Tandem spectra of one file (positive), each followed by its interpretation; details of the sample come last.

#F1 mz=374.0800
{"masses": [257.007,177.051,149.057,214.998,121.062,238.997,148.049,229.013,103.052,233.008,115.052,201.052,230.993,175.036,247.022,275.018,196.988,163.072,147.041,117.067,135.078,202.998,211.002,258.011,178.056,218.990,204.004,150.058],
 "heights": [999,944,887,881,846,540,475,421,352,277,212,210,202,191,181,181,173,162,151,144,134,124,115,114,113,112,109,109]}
Likely metal adduct ion. RT 160 s.

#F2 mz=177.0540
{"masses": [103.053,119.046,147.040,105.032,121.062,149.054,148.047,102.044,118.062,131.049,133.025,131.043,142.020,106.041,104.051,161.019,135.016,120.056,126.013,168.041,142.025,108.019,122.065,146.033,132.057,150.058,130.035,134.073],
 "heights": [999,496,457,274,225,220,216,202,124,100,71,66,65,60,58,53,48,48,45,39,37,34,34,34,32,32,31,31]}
Composition C10H9O3+; not identified further. This scan alone may not settle the call. RT 163 s.

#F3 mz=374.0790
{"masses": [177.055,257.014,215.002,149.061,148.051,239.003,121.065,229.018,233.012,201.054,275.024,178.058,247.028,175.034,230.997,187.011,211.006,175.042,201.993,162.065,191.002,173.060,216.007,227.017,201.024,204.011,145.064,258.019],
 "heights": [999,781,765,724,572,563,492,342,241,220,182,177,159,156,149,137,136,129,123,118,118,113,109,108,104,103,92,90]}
Likely metal adduct ion. RT 167 s.

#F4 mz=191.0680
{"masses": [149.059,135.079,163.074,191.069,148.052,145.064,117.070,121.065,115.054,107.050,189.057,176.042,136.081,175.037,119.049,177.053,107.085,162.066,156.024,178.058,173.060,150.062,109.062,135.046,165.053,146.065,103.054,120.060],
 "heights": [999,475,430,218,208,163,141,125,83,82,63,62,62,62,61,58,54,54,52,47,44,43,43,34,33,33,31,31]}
Tentative composition C11H11O3+. RT 168 s.
Peak assignments: 191.069: precursor; 177.053: C10H9O3+ (loss of CH2); 173.060: C11H9O2+ (loss of H2O); 163.074: C10H11O2+ (loss of CO); 149.059: C9H9O2+ (loss of C2H2O); 145.064: C10H9O+ (loss of CH2O2); 135.079: C9H11O+ (loss of C2O2); 121.065: C8H9O+ (loss of C3H2O2); 119.049: C8H7O+ (loss of C3H4O2); 117.070: C9H9+ (loss of C2H2O3); 115.054: C9H7+ (loss of C2H4O3); 107.085: C8H11+ (loss of C3O3); 107.050: C7H7O+ (loss of C4H4O2)

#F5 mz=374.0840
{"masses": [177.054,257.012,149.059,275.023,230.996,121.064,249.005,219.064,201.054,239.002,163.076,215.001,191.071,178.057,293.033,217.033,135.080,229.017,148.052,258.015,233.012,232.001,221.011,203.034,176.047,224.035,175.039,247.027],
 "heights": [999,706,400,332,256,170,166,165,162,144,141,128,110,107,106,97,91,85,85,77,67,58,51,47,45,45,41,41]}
Likely metal adduct ion. RT 172 s.

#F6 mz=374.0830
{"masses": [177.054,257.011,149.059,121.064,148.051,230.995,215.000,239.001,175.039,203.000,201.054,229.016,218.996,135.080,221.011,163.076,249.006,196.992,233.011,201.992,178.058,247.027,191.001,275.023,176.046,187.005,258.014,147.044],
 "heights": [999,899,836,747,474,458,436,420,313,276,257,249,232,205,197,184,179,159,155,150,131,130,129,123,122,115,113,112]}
Likely metal adduct ion. RT 172 s.

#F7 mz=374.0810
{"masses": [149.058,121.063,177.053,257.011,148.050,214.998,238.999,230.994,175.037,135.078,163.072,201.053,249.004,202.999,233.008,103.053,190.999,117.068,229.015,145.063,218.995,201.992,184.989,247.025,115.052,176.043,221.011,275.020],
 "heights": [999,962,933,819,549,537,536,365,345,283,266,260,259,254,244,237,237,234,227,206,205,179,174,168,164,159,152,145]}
Likely metal adduct ion. RT 172 s.

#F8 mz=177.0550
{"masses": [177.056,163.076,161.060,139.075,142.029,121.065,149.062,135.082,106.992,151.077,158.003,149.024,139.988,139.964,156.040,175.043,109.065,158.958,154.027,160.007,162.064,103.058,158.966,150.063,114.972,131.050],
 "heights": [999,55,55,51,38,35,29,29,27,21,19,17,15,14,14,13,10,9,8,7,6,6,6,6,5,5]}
Tentative composition C10H9O3+. This scan alone may not settle the call. RT 175 s.

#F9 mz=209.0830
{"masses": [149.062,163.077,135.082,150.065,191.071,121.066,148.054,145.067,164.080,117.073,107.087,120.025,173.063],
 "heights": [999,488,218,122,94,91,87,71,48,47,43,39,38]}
C11H13O4+; most likely C11H12O4 as [M+H]+. No structure assigned. RT 176 s.
Peak assignments: 191.071: C11H11O3+ (loss of H2O); 163.077: C10H11O2+ (loss of CH2O2); 149.062: C9H9O2+ (loss of C2H4O2); 135.082: C9H11O+ (loss of C2H2O3); 121.066: C8H9O+ (loss of C3H4O3)

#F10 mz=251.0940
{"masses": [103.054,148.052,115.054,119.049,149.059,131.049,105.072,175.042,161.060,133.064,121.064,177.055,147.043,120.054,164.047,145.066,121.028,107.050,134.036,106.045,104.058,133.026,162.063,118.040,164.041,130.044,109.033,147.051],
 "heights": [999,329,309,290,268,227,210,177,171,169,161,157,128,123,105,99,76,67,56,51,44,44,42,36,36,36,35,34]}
Tentative composition C13H15O5+. RT 176 s.
Peak assignments: 177.055: C10H9O3+ (loss of C3H6O2); 161.060: C10H9O2+ (loss of C3H6O3); 149.059: C9H9O2+ (loss of C4H6O3); 147.043: C9H7O2+ (loss of C4H8O3); 145.066: C10H9O+ (loss of C3H6O4); 133.064: C9H9O+ (loss of C4H6O4); 131.049: C9H7O+ (loss of C4H8O4); 121.064: C8H9O+ (loss of C5H6O4); 121.028: C7H5O2+ (loss of C6H10O3); 119.049: C8H7O+ (loss of C5H8O4); 115.054: C9H7+ (loss of C4H8O5); 107.050: C7H7O+ (loss of C6H8O4); 105.072: C8H9+ (loss of C5H6O5); 103.054: C8H7+ (loss of C5H8O5)

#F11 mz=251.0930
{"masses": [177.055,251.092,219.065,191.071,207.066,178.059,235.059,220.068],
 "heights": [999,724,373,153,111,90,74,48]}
C13H15O5+; most likely C13H14O5 as [M+H]+. No structure assigned. This scan alone may not settle the call. RT 177 s.
Peak assignments: 251.092: precursor; 235.059: C12H11O5+ (loss of CH4); 219.065: C12H11O4+ (loss of CH4O); 207.066: C11H11O4+ (loss of C2H4O); 191.071: C11H11O3+ (loss of C2H4O2); 177.055: C10H9O3+ (loss of C3H6O2)

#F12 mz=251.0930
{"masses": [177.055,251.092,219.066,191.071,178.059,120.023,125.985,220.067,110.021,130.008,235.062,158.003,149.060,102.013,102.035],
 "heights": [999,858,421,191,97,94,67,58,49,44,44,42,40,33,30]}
C13H15O5+; most likely C13H14O5 as [M+H]+. No structure assigned. This scan alone may not settle the call. RT 178 s.
Peak assignments: 251.092: precursor; 235.062: C12H11O5+ (loss of CH4); 219.066: C12H11O4+ (loss of CH4O); 191.071: C11H11O3+ (loss of C2H4O2); 177.055: C10H9O3+ (loss of C3H6O2)

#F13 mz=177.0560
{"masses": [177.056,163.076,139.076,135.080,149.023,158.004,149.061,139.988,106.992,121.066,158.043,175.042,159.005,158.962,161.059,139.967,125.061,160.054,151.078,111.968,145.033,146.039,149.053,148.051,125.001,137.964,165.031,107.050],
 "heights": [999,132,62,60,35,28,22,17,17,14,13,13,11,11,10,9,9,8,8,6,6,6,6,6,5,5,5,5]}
Tentative composition C10H9O3+. This scan alone may not settle the call. RT 179 s.

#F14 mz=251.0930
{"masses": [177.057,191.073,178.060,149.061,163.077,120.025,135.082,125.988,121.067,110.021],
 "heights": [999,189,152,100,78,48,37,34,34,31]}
Composition C13H15O5+; not identified further. This scan alone may not settle the call. Much of the strong signal is not assigned to this ion. RT 179 s.

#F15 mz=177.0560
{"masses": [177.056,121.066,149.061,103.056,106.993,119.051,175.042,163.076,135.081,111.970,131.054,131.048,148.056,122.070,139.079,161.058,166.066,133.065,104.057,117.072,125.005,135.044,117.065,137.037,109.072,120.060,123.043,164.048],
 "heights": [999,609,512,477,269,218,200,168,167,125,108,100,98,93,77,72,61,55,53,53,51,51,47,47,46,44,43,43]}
Tentative composition C10H9O3+. RT 180 s.
Peak assignments: 177.056: precursor; 149.061: C9H9O2+ (loss of CO); 135.044: C8H7O2+ (loss of C2H2O); 133.065: C9H9O+ (loss of CO2); 131.048: C9H7O+ (loss of CH2O2); 123.043: C7H7O2+ (loss of C3H2O); 121.066: C8H9O+ (loss of C2O2); 103.056: C8H7+ (loss of C2H2O3)

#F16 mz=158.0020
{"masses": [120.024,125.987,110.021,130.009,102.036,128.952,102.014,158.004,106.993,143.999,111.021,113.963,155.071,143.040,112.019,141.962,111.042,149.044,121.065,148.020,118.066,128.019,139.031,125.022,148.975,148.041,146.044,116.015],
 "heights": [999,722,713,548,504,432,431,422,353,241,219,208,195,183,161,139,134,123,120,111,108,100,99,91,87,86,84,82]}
Probably not a sample metabolite as such: calcium adduct ion, CaC6H7ONa+. This scan alone may not settle the call. RT 201 s.

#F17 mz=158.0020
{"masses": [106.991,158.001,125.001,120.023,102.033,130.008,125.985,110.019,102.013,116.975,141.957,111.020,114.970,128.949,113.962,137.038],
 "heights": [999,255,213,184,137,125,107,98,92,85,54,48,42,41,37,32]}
Probably not a sample metabolite as such: calcium adduct ion, CaC6H7ONa+. RT 202 s.

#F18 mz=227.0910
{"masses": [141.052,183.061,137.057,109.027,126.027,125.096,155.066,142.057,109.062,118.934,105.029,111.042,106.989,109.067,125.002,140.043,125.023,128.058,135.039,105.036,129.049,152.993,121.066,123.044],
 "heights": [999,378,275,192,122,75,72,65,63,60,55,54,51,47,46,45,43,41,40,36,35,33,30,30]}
Tentative composition C11H15O5+. Much of the strong signal is not assigned to this ion. RT 202 s.

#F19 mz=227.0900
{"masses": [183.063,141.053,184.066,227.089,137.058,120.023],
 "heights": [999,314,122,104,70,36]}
C11H15O5+; most likely C11H14O5 as [M+H]+. No structure assigned. Much of the strong signal is not assigned to this ion. RT 203 s.

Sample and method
Species named by the depositors: Fungi
Acquired on: Xevo G2-S QTof
Study design: Metabolomic survey of fungal isolates from different sources in the Brazilian Amazon. Each isolate was cultured on solid medium and extracted with ethyl acetate; no experimental comparison is designed.
Sample: medium: solid medium; material: fungal culture extract; extract: ethyl acetate; method: Xevo G2-S QTof, C18 reverse phase, ESI positive
Data set: Fungi from Brazilian Amazon -.
